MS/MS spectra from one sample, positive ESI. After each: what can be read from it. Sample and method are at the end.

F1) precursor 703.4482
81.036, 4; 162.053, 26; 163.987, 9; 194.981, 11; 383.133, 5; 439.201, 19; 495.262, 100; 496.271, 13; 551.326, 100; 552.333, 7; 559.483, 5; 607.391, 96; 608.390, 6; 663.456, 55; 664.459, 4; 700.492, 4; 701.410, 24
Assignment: Tentative composition C42H65NaO5P+. Estimated probability 0.87. It comes off at 8.5 min.
Peak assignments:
194.981 C6H5NaO4P+
439.201 C24H33NaO4P+
495.262 C28H41NaO4P+
496.271 C28H42NaO4P+•
551.326 C32H49NaO4P+ (C10H16O lost)

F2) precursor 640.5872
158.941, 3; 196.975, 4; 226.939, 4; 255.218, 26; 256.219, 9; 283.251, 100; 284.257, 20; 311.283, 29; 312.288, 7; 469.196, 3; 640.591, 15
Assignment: Tentative composition C39H78NO5+. Estimated probability 0.69. It comes off at 8.7 min.

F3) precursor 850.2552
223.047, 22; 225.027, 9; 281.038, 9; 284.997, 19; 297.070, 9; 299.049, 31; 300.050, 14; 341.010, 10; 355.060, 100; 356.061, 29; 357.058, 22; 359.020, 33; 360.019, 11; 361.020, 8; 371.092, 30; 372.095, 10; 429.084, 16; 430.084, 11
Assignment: Tentative composition C42H44NO18+. This ion alone may not settle the call. Estimated probability 0.78. It comes off at 7.7 min.
Peak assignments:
223.047 C10H9NO5+•
284.997 C6H7NO12+•
360.019 C12H10NO12+
361.020 C16H9O10+
371.092 C23H15O5+
429.084 C24H15NO7+•

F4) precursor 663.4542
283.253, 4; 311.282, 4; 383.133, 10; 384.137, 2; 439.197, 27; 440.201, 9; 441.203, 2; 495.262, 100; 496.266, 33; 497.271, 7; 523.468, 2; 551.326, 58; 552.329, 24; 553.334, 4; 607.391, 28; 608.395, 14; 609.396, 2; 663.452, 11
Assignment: Ion formula C42H64O4P+; adduct and structure open. This scan alone may not settle the call. It comes off at 8.3 min.

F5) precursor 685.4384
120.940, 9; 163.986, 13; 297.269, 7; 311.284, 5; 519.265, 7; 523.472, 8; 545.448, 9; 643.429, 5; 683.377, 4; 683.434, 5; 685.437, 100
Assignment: Tentative composition C42H63NaO4P+. This ion alone may not settle the call. It comes off at 8.1 min.

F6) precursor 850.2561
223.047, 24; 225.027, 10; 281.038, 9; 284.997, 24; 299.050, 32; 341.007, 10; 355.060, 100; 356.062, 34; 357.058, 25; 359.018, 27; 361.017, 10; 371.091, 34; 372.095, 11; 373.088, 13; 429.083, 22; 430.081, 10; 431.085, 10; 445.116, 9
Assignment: Tentative composition C42H44NO18+. This ion alone may not settle the call. Estimated probability 0.83. It comes off at 7.6 min.
Peak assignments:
223.047 C10H9NO5+•
225.027 C9H7NO6+•
371.091 C23H15O5+
429.083 C21H17O10+
430.081 C13H20NO15+

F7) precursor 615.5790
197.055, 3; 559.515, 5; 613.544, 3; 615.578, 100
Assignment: Reads as inorganic or metal-containing ion. This scan alone may not settle the call. Estimated probability 0.78. It comes off at 8.8 min.

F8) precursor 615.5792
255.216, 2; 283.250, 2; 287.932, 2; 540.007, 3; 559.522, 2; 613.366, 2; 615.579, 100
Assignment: Tentative composition C38H76N2NaO2+. This scan alone may not settle the call. It comes off at 8.9 min.

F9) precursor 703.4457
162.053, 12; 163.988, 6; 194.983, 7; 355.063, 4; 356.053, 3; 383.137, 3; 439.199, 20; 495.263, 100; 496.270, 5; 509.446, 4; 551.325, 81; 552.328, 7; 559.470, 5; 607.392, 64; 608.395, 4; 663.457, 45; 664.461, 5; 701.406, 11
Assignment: Tentative composition C42H65NaO5P+. Estimated probability 0.87. It comes off at 8.4 min.
Peak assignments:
439.199 C24H33NaO4P+
495.263 C28H41NaO4P+
551.325 C32H49NaO4P+ (C10H16O lost)
607.392 C38H56O4P+ (C4H9NaO lost)

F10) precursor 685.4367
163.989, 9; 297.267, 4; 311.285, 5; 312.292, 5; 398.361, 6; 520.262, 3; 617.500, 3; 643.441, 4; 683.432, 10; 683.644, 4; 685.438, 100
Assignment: Ion formula C42H63NaO4P+; adduct and structure open. This ion alone may not settle the call. It comes off at 8.2 min.

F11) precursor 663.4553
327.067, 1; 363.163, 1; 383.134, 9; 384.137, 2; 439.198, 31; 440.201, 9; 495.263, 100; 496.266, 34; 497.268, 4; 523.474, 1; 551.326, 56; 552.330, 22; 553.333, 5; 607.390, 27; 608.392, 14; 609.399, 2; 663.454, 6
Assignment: Ion formula C42H64O4P+; adduct and structure open. This scan alone may not settle the call. It comes off at 8.3 min.

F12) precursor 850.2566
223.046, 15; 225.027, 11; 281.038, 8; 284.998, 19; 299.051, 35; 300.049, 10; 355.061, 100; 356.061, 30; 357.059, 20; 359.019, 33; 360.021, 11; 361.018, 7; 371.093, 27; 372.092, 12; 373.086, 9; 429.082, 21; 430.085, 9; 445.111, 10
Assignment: Tentative composition C42H44NO18+. This ion alone may not settle the call. Estimated probability 0.81. It comes off at 7.6 min.
Peak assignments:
225.027 C9H7NO6+•
356.061 C14H14NO10+
372.092 C15H18NO10+
429.082 C21H17O10+

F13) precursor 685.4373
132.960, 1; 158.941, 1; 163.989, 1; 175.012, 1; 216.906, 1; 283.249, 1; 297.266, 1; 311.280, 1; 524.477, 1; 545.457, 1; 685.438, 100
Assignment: Tentative composition C42H63NaO4P+. This ion alone may not settle the call. It comes off at 9.0 min.

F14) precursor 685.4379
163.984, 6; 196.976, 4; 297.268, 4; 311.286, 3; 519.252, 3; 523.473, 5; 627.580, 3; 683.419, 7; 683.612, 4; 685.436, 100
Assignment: Tentative composition C42H63NaO4P+. This ion alone may not settle the call. It comes off at 8.2 min.

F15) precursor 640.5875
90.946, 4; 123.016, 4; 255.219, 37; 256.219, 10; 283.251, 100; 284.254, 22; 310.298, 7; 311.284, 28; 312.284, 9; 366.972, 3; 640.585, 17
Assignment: Tentative composition C39H78NO5+. Estimated probability 0.69. It comes off at 8.9 min.

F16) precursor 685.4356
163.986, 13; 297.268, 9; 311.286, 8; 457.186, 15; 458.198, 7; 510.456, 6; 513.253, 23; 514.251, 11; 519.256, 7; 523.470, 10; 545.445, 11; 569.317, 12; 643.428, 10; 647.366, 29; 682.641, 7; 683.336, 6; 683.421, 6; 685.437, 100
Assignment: Tentative composition C42H63NaO4P+. This ion alone may not settle the call. It comes off at 7.8 min.

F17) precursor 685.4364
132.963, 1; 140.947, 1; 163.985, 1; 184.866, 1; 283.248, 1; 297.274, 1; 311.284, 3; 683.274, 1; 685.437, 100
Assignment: Tentative composition C42H63NaO4P+. This ion alone may not settle the call. It comes off at 9.0 min.

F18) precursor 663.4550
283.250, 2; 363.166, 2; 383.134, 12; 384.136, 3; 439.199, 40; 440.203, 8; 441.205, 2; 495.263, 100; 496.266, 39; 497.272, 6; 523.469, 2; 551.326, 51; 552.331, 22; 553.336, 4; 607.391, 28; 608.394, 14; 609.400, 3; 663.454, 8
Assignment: Ion formula C42H64O4P+; adduct and structure open. This scan alone may not settle the call. It comes off at 8.3 min.

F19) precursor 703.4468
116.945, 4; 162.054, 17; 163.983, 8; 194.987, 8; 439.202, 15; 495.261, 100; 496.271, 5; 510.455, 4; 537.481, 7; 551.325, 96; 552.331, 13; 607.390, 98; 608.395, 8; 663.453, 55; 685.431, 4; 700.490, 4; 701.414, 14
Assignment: Tentative composition C42H65NaO5P+. Estimated probability 0.87. It comes off at 8.5 min.
Peak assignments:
551.325 C32H49NaO4P+ (C10H16O lost)

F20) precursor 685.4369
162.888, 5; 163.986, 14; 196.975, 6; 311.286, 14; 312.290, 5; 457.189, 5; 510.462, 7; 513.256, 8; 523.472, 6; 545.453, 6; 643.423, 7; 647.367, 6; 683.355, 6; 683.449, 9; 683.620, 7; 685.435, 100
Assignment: Ion formula C42H63NaO4P+; adduct and structure open. This ion alone may not settle the call. It comes off at 7.9 min.

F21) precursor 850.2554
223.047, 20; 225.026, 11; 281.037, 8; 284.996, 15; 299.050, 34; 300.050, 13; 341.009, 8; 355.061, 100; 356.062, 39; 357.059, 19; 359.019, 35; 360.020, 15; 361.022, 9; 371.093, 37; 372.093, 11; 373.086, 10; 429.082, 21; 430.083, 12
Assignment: Tentative composition C42H44NO18+. This ion alone may not settle the call. Estimated probability 0.78. It comes off at 7.6 min.
Peak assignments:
223.047 C10H9NO5+•
225.026 C9H7NO6+•
284.996 C6H7NO12+•
300.050 C15H10NO6+
372.093 C15H18NO10+
429.082 C21H17O10+
430.083 C13H20NO15+

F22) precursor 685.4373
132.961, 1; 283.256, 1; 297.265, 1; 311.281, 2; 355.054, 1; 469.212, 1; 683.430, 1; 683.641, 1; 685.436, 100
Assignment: Ion formula C42H63NaO4P+; adduct and structure open. This ion alone may not settle the call. It comes off at 9.0 min.

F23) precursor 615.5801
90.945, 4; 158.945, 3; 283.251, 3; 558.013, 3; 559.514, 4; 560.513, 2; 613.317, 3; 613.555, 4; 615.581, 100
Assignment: Reads as inorganic or metal-containing ion. Estimated probability 0.80. It comes off at 8.8 min.

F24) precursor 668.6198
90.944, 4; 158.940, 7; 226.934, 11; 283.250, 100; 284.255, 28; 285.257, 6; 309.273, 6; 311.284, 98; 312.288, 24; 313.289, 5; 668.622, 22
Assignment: Tentative composition C41H82NO5+. The call may need more than this one scan. It comes off at 9.0 min.

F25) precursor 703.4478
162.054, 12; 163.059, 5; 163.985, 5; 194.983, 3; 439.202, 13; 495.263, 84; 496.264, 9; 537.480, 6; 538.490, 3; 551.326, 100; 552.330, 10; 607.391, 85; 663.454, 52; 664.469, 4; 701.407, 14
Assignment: Tentative composition C42H65NaO5P+. Estimated probability 0.87. It comes off at 8.4 min.
Peak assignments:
495.263 C28H41NaO4P+
551.326 C32H49NaO4P+ (C10H16O lost)
607.391 C38H56O4P+ (C4H9NaO lost)
663.454 C42H64O4P+ (HNaO lost)

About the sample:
Species named by the depositors: Skin microbe isolates
Mass spectrometer: impact HD
Extract: SPE HLB, 100% MeOH elution
Setting: human skin isolate
Medium: TSB
Material: culture extract of skin isolate
Project: Human Skin Microbiome Isolates
Accession: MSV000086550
